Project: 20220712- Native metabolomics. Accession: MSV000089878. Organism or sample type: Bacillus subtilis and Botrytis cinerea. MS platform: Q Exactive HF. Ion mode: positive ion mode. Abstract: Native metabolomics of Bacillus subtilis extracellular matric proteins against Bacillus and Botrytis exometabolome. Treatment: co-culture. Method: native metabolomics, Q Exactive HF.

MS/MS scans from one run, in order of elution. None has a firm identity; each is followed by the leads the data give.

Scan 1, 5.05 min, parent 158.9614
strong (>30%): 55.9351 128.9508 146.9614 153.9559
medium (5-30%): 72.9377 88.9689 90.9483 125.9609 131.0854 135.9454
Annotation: Reads as inorganic or metal-containing ion. (p = 0.80)

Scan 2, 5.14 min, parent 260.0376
strong (>30%): 160.0393 [C9H6NO2+ loss of C4H4OS] 204.0111 [C10H6NO2S+ loss of C3H4O] 242.0265
medium (5-30%): 177.0006 [C9H5O2S+ loss of C4H5NO] 214.0859 242.0824
weak (<5%): 177.8475
Annotation: Ion C13H10NO3S+, likely [M+H]+ of C13H9NO3S; structure open. (p = 0.73)

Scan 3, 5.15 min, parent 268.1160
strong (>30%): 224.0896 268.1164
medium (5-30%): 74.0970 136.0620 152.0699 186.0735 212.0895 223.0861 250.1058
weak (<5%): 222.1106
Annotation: Ranked ion formulas (unconfirmed): C11H19NNaO5+ (73% of fragment height). Losses from the precursor: H2O to 250.1058. Fragments with one fitting formula: 136.0620 C5H6N5+, 74.0970 C4H12N+.

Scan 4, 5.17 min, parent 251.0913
strong (>30%): 207.0648 [C11H11O4+ loss of C2H4O] 251.0910 [C13H15O5+ precursor]
medium (5-30%): 59.0497 [C3H7O+] 83.0131 [C4H3O2+] 151.0755 [C9H11O2+] 161.0598 [C10H9O2+ loss of C3H6O3] 179.0698 [C10H11O3+ loss of C3H4O2] 189.0544 [C11H9O3+ loss of C2H6O2] 219.9719 219.9964
Annotation: Ion C13H15O5+, likely [M+H]+ of C13H14O5; structure open. (p = 0.82)

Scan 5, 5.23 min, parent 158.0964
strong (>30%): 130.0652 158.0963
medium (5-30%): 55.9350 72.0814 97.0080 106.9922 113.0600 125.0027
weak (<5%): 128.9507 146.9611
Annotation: Losses from the precursor: C2H4 to 130.0652. Fragments with one fitting formula: 130.0652 C9H8N+.

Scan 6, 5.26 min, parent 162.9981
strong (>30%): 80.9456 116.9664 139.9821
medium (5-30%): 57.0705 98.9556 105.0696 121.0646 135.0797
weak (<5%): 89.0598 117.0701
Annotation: Reads as inorganic or metal-containing ion. (p = 0.80)

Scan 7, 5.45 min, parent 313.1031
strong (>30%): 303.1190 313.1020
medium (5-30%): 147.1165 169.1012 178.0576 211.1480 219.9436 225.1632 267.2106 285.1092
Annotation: Losses from the precursor: CO to 285.1092. Fragments with one fitting formula: 169.1012 C13H13+.

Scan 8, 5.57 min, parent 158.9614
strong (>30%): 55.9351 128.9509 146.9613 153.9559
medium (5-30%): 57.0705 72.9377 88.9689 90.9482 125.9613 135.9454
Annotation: Reads as inorganic or metal-containing ion. (p = 0.80)
